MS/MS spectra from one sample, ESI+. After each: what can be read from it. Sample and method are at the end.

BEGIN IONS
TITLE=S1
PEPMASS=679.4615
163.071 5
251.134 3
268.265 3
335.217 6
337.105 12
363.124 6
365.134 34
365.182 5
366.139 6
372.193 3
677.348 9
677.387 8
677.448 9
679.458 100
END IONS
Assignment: Ion formula probably C33H68NaO12+. Another ion of the same compound would help confirm this. RT = 247 s

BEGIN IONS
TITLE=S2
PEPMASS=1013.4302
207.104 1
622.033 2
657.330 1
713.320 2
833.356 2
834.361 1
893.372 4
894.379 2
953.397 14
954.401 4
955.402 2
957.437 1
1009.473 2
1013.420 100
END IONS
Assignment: Ion formula probably C46H70NaO23+. A better scan would help confirm this. Confidence 0.70. RT = 248 s

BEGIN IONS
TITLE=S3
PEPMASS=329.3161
149.057 16
268.263 100 C17H34NO+
269.266 20
270.266 2
329.316 50 C19H41N2O2+ precursor
END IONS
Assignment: [M+H]+ of C19H40N2O2; probably N,N-dimethyl-3-(tetradecanoylamino)propan-1-amine oxide, CCCCCCCCCCCCCC(=O)NCCC[N+](C)(C)[O-] or a near isomer. Confidence 0.74. RT = 253 s.
Structure candidates for C19H40N2O2 [M+H]+, most likely first: N,N-dimethyl-3-(tetradecanoylamino)propan-1-amine oxide, CCCCCCCCCCCCCC(=O)NCCC[N+](C)(C)[O-] 0.74; other 0.26

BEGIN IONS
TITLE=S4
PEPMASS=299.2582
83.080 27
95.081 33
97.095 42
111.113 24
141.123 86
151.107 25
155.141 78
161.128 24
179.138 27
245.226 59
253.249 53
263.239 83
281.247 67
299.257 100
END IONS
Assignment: The ion is C18H35O3+. A better scan would help confirm this. Much of the strong signal is not assigned to this ion. RT = 255 s

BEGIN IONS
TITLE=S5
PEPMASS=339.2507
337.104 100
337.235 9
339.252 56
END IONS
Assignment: Ion formula probably C18H36NaO4+. Much of the strong signal is not assigned to this ion. RT = 255 s

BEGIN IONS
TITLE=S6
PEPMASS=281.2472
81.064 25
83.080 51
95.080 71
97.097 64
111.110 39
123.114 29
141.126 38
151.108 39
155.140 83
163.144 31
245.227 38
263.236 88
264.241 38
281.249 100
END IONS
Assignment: The ion is C18H33O2+. Much of the strong signal is not assigned to this ion. RT = 256 s

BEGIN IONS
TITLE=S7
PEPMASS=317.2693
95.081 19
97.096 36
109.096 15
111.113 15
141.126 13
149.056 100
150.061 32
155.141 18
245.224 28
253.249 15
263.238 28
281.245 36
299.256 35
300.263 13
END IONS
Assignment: The ion is C18H37O4+. Another ion of the same compound would help confirm this. Much of the strong signal is not assigned to this ion. RT = 256 s

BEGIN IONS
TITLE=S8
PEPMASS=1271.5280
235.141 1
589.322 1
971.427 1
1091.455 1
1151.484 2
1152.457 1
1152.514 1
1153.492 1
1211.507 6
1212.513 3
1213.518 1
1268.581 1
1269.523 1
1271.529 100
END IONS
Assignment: Losses from the precursor: C2H4O2 to 1211.507, C6H12O6 to 1091.455. No formula scored well. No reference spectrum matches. RT = 257 s

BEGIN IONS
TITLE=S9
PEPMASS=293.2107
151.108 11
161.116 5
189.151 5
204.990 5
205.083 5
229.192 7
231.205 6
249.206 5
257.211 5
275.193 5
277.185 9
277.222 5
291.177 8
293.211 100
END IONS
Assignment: Ion formula probably C18H29O3+. A better scan would help confirm this. RT = 257 s

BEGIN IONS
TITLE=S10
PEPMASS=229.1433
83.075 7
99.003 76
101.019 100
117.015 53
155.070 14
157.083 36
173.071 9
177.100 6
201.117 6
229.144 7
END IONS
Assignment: The ion is C12H21O4+. A better scan would help confirm this. Much of the strong signal is not assigned to this ion. RT = 260 s

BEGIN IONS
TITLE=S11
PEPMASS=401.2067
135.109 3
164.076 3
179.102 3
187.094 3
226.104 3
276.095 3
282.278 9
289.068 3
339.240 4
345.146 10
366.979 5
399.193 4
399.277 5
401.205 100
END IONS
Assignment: Losses from the precursor: C4H8 to 345.146. No formula scored well. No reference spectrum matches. RT = 261 s

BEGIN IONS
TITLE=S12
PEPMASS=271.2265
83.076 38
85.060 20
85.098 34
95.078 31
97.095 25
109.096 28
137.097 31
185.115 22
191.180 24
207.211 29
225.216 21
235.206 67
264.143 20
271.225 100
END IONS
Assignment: Ion formula probably C16H31O3+. RT = 264 s

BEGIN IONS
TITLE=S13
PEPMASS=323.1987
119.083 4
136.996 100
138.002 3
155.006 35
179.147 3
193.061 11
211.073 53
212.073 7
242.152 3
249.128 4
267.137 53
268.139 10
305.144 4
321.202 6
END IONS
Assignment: Ion formula probably C15H32O5P+. A better scan would help confirm this. RT = 265 s

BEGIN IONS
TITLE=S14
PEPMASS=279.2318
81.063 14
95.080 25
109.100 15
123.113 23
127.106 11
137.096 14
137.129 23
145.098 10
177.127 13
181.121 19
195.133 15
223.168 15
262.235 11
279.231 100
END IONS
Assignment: The ion is C18H31O2+. A better scan would help confirm this. RT = 266 s

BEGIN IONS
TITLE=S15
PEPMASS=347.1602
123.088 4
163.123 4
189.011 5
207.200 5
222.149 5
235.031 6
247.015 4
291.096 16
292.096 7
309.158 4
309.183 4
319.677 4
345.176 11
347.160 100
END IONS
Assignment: Ion formula probably C14H29NaO6P+. A better scan would help confirm this. RT = 267 s

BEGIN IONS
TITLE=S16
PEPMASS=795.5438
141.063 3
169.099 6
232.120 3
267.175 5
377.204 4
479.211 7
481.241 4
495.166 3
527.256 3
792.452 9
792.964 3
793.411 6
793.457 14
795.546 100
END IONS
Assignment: Ion formula probably C39H80NaO14+. Another ion of the same compound would help confirm this. RT = 268 s

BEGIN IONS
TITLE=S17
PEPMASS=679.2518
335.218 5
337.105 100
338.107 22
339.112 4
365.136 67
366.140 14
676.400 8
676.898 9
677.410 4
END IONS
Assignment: Ion formula probably C38H40NaO10+. Another ion of the same compound would help confirm this. Confidence 0.56. RT = 268 s

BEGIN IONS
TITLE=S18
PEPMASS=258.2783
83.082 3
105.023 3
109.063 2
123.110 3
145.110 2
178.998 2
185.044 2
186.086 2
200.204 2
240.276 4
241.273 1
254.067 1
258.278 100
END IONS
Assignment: Ion formula probably C16H36NO+. A better scan would help confirm this. RT = 268 s

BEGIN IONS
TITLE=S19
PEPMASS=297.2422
95.080 6
135.114 7
153.124 31
169.156 12 C11H21O+
183.135 50 C11H19O2+
184.140 6
233.225 13 C17H29+
243.210 7 C18H27+
251.236 34 C17H31O+
252.241 9
261.221 14 C18H29O+
279.231 100 C18H31O2+
280.234 25
297.240 12 C18H33O3+ precursor
END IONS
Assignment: C18H33O3+; most likely C18H32O3 as [M+H]+. No structure assigned. Confidence 0.86. RT = 285 s

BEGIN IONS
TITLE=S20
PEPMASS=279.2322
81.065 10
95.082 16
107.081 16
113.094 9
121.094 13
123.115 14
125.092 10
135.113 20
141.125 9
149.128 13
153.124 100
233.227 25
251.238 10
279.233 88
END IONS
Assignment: Ion formula probably C18H31O2+. Much of the strong signal is not assigned to this ion. RT = 285 s

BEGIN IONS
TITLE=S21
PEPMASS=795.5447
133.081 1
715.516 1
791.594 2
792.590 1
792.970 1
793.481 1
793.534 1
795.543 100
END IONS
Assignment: Ion formula probably C39H80NaO14+. Another ion of the same compound would help confirm this. RT = 286 s

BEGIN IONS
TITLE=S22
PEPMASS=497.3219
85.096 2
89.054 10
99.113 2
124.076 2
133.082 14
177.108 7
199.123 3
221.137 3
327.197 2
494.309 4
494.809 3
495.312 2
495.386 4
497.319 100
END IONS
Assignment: No formula scored well. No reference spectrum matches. RT = 287 s

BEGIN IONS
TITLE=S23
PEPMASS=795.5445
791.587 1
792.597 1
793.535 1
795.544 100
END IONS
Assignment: Ion formula probably C39H80NaO14+. Another ion of the same compound would help confirm this. RT = 287 s

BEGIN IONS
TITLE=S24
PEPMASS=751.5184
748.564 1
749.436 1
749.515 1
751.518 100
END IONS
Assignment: The ion is C37H76NaO13+. Another ion of the same compound would help confirm this. RT = 287 s

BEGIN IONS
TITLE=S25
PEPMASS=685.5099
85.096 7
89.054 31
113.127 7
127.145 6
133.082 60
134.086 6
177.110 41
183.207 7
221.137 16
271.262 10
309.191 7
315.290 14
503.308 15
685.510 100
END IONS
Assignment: Ion formula probably C35H73O12+. A better scan would help confirm this. RT = 290 s

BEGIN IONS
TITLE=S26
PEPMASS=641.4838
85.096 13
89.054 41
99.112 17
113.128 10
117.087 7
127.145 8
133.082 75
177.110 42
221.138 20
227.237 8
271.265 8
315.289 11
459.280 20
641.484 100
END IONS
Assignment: Ion formula probably C33H69O11+. A better scan would help confirm this. RT = 290 s

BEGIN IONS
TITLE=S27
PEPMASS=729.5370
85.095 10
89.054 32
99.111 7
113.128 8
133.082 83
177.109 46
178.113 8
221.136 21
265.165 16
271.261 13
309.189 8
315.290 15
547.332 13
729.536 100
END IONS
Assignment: Ion formula probably C37H77O13+. A better scan would help confirm this. RT = 290 s

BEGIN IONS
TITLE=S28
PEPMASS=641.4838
85.096 10
89.054 29
99.112 8
113.129 6
127.145 6
133.083 61
177.110 39 C8H17O4+
221.138 16 C10H21O5+
265.163 9 C12H25O6+
271.262 7 C17H35O2+
309.191 7 C14H29O7+
315.289 12 C19H39O3+
459.280 20 C20H43O11+
641.484 100 C33H69O11+ precursor
END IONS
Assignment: Ion formula probably C33H69O11+. A better scan would help confirm this. Confidence 0.73. RT = 291 s.
Structure candidates for C33H68O11 [M+H]+, most likely first: C13-Alcohol-10-ethoxylate, CCCCCCCCCCCCCOCCOCCOCCOCCOCCOCCOCCOCCOCCOCCO 0.24; other 0.76

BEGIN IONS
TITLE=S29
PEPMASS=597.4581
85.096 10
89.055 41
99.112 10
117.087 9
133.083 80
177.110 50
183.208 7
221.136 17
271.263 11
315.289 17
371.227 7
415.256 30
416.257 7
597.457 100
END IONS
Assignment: C31H65O10+; most likely C31H64O10 as [M+H]+. No structure assigned. RT = 291 s

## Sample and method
Species: Homo sapiens
Instrument: maXis
Material: skin
Clinical group: healthy
Title: DrugMetabolism
